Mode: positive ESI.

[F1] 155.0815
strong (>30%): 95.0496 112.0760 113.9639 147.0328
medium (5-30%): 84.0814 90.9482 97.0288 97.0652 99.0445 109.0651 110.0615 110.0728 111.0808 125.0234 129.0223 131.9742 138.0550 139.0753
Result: Ion C7H11N2O2+, likely [M+H]+ of C7H10N2O2; structure open. Elutes at 0.5 min.

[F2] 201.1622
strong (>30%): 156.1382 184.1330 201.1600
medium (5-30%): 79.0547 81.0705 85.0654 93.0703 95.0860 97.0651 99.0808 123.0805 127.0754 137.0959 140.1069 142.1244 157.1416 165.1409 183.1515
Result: Ion C10H21N2O2+, likely [M+H]+ of C10H20N2O2; structure open. Elutes at 2.0 min.
Assigned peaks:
79.0547 C6H7+
81.0705 C6H9+
85.0654 C5H9O+
93.0703 C7H9+
95.0860 C7H11+
97.0651 C6H9O+
99.0808 C6H11O+
123.0805 C8H11O+
127.0754 C7H11O2+
137.0959 C9H13O+
140.1069 C8H14NO+
156.1382 C9H18NO+
184.1330 C10H18NO2+
201.1600 C10H21N2O2+ precursor

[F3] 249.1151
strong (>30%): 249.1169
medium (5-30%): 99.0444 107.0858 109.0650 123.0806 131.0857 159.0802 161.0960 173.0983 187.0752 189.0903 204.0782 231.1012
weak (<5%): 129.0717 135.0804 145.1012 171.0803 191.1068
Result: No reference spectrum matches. No formula scored well. Small ions: 145.1012 C11H13+, 131.0857 C10H11+, 107.0858 C8H11+, 99.0444 C5H7O2+. Elutes at 2.1 min.

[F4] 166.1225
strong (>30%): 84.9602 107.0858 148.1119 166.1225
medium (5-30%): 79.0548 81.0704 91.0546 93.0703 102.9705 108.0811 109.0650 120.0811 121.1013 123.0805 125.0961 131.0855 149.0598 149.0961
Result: The ion is C10H16NO+. Elutes at 2.1 min.
Assigned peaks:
79.0548 C6H7+
81.0704 C6H9+
91.0546 C7H7+
93.0703 C7H9+
107.0858 C8H11+
108.0811 C7H10N+
109.0650 C7H9O+
120.0811 C8H10N+
121.1013 C9H13+
123.0805 C8H11O+
125.0961 C8H13O+
131.0855 C10H11+
148.1119 C10H14N+
149.0961 C10H13O+
166.1225 C10H16NO+ precursor

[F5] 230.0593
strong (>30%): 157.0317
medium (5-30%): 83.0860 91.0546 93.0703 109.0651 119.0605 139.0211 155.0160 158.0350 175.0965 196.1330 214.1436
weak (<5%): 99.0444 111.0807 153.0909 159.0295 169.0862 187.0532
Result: Tentatively [(4-methylphenyl)sulfonylamino]urea, Cc1ccc(S(=O)(=O)NNC(N)=O)cc1 (C8H11N3O3S, [M+H]+). Elutes at 2.2 min.
Candidates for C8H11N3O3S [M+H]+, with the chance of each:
[(4-methylphenyl)sulfonylamino]urea, Cc1ccc(S(=O)(=O)NNC(N)=O)cc1 0.52
1-amino-1-(4-methylphenyl)sulfonylurea, Cc1ccc(S(=O)(=O)N(N)C(N)=O)cc1 0.04
other 0.44
Assigned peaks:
83.0860 C6H11+
91.0546 C7H7+
93.0703 C7H9+
109.0651 C7H9O+
119.0605 C7H7N2+
139.0211 C7H7OS+
155.0160 C7H7O2S+
157.0317 C7H9O2S+

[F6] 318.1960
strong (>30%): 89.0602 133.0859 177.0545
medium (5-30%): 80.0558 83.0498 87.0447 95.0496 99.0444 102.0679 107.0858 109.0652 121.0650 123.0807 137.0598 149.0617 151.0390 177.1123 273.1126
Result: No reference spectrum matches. No formula scored well. Small ions: 123.0807 C8H11O+, 109.0652 C7H9O+, 107.0858 C8H11+, 99.0444 C5H7O2+, 95.0496 C6H7O+, 89.0602 C4H9O2+, 87.0447 C4H7O2+, 83.0498 C5H7O+. Commonly read as 89.0602 (polyethylene glycol unit), though other structures fit. Elutes at 2.6 min.

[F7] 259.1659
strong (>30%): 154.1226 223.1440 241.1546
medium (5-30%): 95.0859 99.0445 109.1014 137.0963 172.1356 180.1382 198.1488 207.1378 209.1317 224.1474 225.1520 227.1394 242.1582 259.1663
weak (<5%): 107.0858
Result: Ion C12H23N2O4+, likely [M+H]+ of C12H22N2O4; structure open. Elutes at 2.7 min.
Assigned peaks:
95.0859 C7H11+
99.0445 C5H7O2+
107.0858 C8H11+
109.1014 C8H13+
137.0963 C9H13O+
154.1226 C9H16NO+
180.1382 C11H18NO+
198.1488 C11H20NO2+
223.1440 C12H19N2O2+
227.1394 C11H19N2O3+
241.1546 C12H21N2O3+
259.1663 C12H23N2O4+ precursor

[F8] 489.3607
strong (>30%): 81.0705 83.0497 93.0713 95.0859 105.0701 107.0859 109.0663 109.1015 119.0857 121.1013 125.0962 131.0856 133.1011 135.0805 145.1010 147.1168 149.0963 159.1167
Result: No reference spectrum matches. No formula scored well. Small ions: 159.1167 C12H15+, 149.0963 C10H13O+, 147.1168 C11H15+, 145.1010 C11H13+, 135.0805 C9H11O+, 133.1011 C10H13+, 131.0856 C10H11+, 125.0962 C8H13O+, 121.1013 C9H13+, 119.0857 C9H11+, 109.1015 C8H13+, 107.0859 C8H11+, 105.0701 C8H9+, 95.0859 C7H11+, 83.0497 C5H7O+, 81.0705 C6H9+. Elutes at 3.8 min.

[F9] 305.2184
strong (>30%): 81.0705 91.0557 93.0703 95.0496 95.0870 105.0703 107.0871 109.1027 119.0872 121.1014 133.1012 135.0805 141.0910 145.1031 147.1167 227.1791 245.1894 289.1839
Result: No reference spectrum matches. No formula scored well. Small ions: 141.0910 C8H13O2+, 121.1014 C9H13+, 105.0703 C8H9+, 95.0496 C6H7O+, 93.0703 C7H9+, 81.0705 C6H9+. Elutes at 3.9 min.

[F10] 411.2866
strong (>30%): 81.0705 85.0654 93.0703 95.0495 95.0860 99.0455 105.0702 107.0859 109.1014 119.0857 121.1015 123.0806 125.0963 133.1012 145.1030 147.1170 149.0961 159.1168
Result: Tentative composition C25H40NaO3+. Elutes at 4.0 min.
Assigned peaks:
81.0705 C6H9+
85.0654 C5H9O+
93.0703 C7H9+
95.0495 C6H7O+
95.0860 C7H11+
105.0702 C8H9+
107.0859 C8H11+
109.1014 C8H13+
119.0857 C9H11+
121.1015 C9H13+
123.0806 C8H11O+
125.0963 C8H13O+
133.1012 C10H13+
147.1170 C11H15+
149.0961 C10H13O+
159.1168 C12H15+

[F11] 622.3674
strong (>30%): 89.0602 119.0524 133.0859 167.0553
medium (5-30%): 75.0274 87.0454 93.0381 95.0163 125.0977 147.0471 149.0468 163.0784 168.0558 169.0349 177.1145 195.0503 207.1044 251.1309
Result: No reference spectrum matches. No formula scored well. Small ions: 133.0859 C6H13O3+, 89.0602 C4H9O2+. Commonly read as 133.0859 (polyethylene glycol unit), 89.0602 (polyethylene glycol unit), though other structures fit. Elutes at 4.1 min.

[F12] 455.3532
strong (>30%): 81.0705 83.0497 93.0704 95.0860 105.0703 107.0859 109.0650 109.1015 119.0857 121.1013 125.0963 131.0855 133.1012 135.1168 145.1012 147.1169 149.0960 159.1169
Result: Ion C30H47O3+, likely [M+H]+ of C30H46O3; structure open. Elutes at 4.4 min.
Assigned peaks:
81.0705 C6H9+
83.0497 C5H7O+
93.0704 C7H9+
95.0860 C7H11+
105.0703 C8H9+
107.0859 C8H11+
109.0650 C7H9O+
109.1015 C8H13+
119.0857 C9H11+
121.1013 C9H13+
125.0963 C8H13O+
131.0855 C10H11+
133.1012 C10H13+
135.1168 C10H15+
145.1012 C11H13+
147.1169 C11H15+
149.0960 C10H13O+
159.1169 C12H15+

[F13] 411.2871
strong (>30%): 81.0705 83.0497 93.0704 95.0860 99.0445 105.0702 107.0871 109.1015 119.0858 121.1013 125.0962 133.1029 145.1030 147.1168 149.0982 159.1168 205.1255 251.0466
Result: Tentative composition C25H40NaO3+. Elutes at 4.6 min.
Assigned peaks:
81.0705 C6H9+
83.0497 C5H7O+
93.0704 C7H9+
95.0860 C7H11+
99.0445 C5H7O2+
105.0702 C8H9+
109.1015 C8H13+
119.0858 C9H11+
121.1013 C9H13+
125.0962 C8H13O+
147.1168 C11H15+
159.1168 C12H15+

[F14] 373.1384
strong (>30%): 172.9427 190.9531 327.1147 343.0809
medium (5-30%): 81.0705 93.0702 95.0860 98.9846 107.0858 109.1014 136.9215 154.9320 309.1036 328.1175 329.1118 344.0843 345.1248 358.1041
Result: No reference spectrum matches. No formula scored well. Small ions: 109.1014 C8H13+, 107.0858 C8H11+, 95.0860 C7H11+, 93.0702 C7H9+, 81.0705 C6H9+. Elutes at 4.7 min.

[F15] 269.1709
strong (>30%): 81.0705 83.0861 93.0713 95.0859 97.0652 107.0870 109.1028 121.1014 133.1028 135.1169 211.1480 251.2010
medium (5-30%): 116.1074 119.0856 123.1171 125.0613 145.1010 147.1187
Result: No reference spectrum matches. No formula scored well. Small ions: 116.1074 C6H14NO+. Elutes at 4.7 min.

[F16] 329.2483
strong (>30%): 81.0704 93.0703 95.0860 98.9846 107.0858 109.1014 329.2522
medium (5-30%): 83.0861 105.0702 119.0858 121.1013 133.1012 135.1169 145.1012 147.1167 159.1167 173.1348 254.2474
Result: The ion is C22H33O2+. Likely class: Fatty Acyls. Elutes at 4.8 min.
Assigned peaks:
81.0704 C6H9+
83.0861 C6H11+
93.0703 C7H9+
95.0860 C7H11+
105.0702 C8H9+
107.0858 C8H11+
109.1014 C8H13+
119.0858 C9H11+
121.1013 C9H13+
133.1012 C10H13+
135.1169 C10H15+
145.1012 C11H13+
147.1167 C11H15+
159.1167 C12H15+

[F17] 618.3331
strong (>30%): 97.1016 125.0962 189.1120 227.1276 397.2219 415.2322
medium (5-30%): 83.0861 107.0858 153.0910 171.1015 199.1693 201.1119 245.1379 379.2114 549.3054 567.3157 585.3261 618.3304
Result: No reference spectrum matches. No formula scored well. Small ions: 171.1015 C9H15O3+, 125.0962 C8H13O+, 107.0858 C8H11+, 97.1016 C7H13+, 83.0861 C6H11+. Elutes at 4.9 min.

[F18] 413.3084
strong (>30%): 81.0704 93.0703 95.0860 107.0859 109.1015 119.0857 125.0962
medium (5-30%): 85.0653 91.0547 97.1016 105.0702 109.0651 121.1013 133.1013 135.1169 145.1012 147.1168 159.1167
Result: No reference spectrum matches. Ranked ion formulas (unconfirmed): C24H45O3S+ (100% of fragment height). If C24H45O3S+: assigned ions: 159.1167 C12H15+, 147.1168 C11H15+, 145.1012 C11H13+, 135.1169 C10H15+, 133.1013 C10H13+, 125.0962 C8H13O+, 121.1013 C9H13+, 119.0857 C9H11+, 109.1015 C8H13+, 109.0651 C7H9O+, 107.0859 C8H11+, 105.0702 C8H9+, 97.1016 C7H13+, 95.0860 C7H11+, 93.0703 C7H9+, 91.0547 C7H7+, 85.0653 C5H9O+, 81.0704 C6H9+. Elutes at 5.0 min.

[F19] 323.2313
strong (>30%): 81.0704 93.0703 95.0859 105.0703 107.0858 109.1015 119.0857 121.1013 133.1012 135.1168 147.1167 159.1167 229.1949
medium (5-30%): 85.0662 145.1010 161.1324 173.1324 323.2308
Result: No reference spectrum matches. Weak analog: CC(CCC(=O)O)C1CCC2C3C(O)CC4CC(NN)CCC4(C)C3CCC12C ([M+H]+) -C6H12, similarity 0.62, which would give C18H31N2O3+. No formula scored well. Small ions: 173.1324 C13H17+, 161.1324 C12H17+, 159.1167 C12H15+, 147.1167 C11H15+, 145.1010 C11H13+, 135.1168 C10H15+, 133.1012 C10H13+, 121.1013 C9H13+, 119.0857 C9H11+, 109.1015 C8H13+, 107.0858 C8H11+, 105.0703 C8H9+, 95.0859 C7H11+, 93.0703 C7H9+, 81.0704 C6H9+. Elutes at 5.0 min.

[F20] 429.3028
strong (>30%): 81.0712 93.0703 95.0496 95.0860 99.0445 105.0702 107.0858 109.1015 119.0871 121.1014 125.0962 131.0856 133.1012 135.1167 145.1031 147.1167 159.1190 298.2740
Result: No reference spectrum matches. No formula scored well. Small ions: 147.1167 C11H15+, 135.1167 C10H15+, 133.1012 C10H13+, 131.0856 C10H11+, 125.0962 C8H13O+, 121.1014 C9H13+, 109.1015 C8H13+, 107.0858 C8H11+, 105.0702 C8H9+, 99.0445 C5H7O2+, 95.0860 C7H11+, 95.0496 C6H7O+, 93.0703 C7H9+. Elutes at 5.0 min.

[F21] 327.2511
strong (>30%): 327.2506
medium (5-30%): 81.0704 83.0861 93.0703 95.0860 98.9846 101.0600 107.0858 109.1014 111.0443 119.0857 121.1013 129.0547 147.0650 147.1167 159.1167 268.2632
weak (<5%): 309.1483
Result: The ion is C17H36NaO4+. Another ion of the same compound would help confirm this. Elutes at 5.1 min.

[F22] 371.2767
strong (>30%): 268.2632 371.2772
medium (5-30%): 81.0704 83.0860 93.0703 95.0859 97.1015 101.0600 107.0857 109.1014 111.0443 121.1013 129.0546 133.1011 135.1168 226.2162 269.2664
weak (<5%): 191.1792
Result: The ion is C19H40NaO5+. Another ion of the same compound would help confirm this. Elutes at 5.1 min.

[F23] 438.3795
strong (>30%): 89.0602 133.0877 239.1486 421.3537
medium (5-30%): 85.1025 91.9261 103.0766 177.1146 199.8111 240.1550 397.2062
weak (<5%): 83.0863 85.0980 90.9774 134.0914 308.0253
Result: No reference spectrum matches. No formula scored well. Mass differences fit NH3 to 421.3537. Small ions: 89.0602 C4H9O2+. Commonly read as 89.0602 (polyethylene glycol unit), though other structures fit. Elutes at 7.2 min.

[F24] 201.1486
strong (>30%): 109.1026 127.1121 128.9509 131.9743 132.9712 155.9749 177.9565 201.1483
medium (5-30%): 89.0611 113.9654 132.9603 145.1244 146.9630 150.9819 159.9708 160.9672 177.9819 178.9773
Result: Tentative composition C11H21O3+. Much of the strong signal is not assigned to this ion. Elutes at 8.2 min.

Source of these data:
Listed for the study as a whole: Homo sapiens, environmental samples
Instrument: Orbitrap (Q-Exactive)
Preparation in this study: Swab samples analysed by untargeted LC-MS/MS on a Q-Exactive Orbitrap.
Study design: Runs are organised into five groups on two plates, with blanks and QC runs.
Material: swab
MassIVE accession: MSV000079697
